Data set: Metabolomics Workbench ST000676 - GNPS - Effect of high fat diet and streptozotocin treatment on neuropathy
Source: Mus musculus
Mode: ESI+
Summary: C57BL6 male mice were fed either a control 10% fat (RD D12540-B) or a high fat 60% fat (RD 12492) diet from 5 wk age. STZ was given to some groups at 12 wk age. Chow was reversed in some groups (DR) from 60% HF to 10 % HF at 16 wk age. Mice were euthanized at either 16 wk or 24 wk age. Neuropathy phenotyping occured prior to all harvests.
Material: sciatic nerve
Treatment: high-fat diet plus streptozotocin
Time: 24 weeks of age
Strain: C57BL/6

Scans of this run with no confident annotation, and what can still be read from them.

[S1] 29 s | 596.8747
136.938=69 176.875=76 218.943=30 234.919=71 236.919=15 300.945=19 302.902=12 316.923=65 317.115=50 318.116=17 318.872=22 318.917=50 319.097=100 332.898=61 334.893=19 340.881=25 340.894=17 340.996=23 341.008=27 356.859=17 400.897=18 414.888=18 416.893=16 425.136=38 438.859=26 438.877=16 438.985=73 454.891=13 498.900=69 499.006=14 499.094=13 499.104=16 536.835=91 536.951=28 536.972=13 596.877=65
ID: Reads as inorganic or metal-containing ion.

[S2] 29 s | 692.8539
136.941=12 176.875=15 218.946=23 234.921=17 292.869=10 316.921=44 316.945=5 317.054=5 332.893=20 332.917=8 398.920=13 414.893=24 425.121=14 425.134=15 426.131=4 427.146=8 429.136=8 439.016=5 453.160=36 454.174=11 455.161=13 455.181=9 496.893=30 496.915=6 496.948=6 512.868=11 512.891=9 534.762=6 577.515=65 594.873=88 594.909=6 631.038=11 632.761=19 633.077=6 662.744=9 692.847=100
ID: Reads as inorganic or metal-containing ion.

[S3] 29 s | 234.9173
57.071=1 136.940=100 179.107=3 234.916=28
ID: Probably not a sample metabolite as such: salt cluster ion, C2H6O6PK2+. This scan alone may not settle the call.

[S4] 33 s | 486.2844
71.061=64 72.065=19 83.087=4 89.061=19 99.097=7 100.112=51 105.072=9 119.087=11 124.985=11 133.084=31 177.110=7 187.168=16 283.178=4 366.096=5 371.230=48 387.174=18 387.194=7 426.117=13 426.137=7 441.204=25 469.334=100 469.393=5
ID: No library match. No formula scored well. Low-mass fragments fit 100.112 C6H14N+, 89.061 C4H9O2+, 71.061 C3H7N2+.

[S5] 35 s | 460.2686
69.034=1 107.086=3 119.086=73(C9H11+) 129.056=2 133.064=2 135.080=23(C9H11O+) 147.064=3 281.138=15(C15H21O5+) 295.118=3 397.202=2 415.211=91(C24H31O6+ (C2H7N lost)) 443.206=1 460.269=100(C26H38NO6+ precursor)
ID: Best ion formula, uncertain: C26H38NO6+.

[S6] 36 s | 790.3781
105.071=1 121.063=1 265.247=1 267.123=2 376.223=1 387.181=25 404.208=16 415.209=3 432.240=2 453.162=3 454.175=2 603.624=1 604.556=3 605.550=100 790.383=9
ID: Best ion formula, uncertain: C44H56NO12+. This ion alone may not settle the call.

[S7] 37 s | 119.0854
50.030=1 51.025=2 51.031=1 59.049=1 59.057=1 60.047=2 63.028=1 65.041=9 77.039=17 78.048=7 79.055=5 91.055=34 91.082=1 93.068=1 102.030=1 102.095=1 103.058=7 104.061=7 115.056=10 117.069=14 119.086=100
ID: Best ion formula, uncertain: C9H11+. The call may need more than this one scan.

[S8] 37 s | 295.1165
55.021=2 67.055=1 77.039=1 97.027=1 97.035=2 105.071=9 107.087=4 119.083=3 121.098=2 123.082=2 127.039=2 133.065=100(C9H9O+) 133.100=1 135.121=2 137.134=3 145.047=3 149.020=4 149.030=4 151.073=8 161.096=3 162.098=6 171.140=4 204.112=2 212.149=3 221.115=3 231.201=4 235.099=3 235.130=6 247.104=2 249.219=9 259.093=2 277.105=7 277.127=2 277.147=1 277.216=40 295.119=65(C15H19O6+ precursor)
ID: Best ion formula, uncertain: C15H19O6+. This scan alone may not settle the call.

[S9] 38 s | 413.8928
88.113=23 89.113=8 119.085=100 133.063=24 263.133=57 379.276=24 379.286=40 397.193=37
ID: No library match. No formula scored well. Low-mass fragments fit 119.085 C9H11+, 88.113 C5H14N+.

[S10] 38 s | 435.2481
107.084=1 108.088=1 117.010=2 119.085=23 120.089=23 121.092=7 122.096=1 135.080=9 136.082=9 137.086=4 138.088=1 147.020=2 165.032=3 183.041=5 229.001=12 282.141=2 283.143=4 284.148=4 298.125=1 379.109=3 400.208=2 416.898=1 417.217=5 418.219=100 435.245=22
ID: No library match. No formula scored well. Low-mass fragments fit 119.085 C9H11+.

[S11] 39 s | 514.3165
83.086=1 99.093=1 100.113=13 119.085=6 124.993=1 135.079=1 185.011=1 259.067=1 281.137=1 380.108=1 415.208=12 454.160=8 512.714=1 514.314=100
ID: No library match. No formula scored well. Low-mass fragments fit 119.085 C9H11+, 100.113 C6H14N+, 83.086 C6H11+.

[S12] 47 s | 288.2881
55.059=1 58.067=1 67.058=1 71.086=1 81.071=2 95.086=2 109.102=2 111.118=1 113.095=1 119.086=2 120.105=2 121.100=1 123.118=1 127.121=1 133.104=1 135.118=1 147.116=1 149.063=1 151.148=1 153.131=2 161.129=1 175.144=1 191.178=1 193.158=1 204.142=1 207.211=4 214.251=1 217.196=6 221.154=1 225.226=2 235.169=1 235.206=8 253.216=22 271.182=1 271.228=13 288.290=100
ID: Best ion formula, uncertain: C17H38NO2+.

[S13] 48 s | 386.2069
83.049=8(C5H7O+) 133.065=2 175.015=5(C6H8O4P+) 183.115=1 201.127=1 227.046=2 257.058=9(C11H14O5P+) 313.120=87(C15H22O5P+ (C4H11N lost)) 351.201=2 369.183=100(C19H30O5P+ (NH3 lost)) 386.210=24(C19H33NO5P+ precursor)
ID: Best ion formula, uncertain: C19H33NO5P+.

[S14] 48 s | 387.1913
71.050=1 83.050=2 105.072=1 133.066=1 173.129=1 175.015=29 227.046=4(C12H7N2O3+) 231.079=5 258.065=1 275.066=9(C13H11N2O5+) 313.125=5 314.123=18 327.080=1 331.131=86(C17H19N2O5+ (C4H8 lost)) 369.183=2 370.186=24(C21H26N2O4+•) 387.194=100(C21H27N2O5+ precursor)
ID: Best ion formula, uncertain: C21H27N2O5+. This scan alone may not settle the call.

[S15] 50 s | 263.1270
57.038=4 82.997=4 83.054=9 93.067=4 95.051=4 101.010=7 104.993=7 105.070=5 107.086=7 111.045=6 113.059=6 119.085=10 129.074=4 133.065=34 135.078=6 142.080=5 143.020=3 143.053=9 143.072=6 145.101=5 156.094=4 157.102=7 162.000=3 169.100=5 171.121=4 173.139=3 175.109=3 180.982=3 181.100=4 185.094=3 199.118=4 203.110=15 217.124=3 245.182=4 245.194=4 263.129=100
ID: Ion formula C15H19O4+; adduct and structure open.
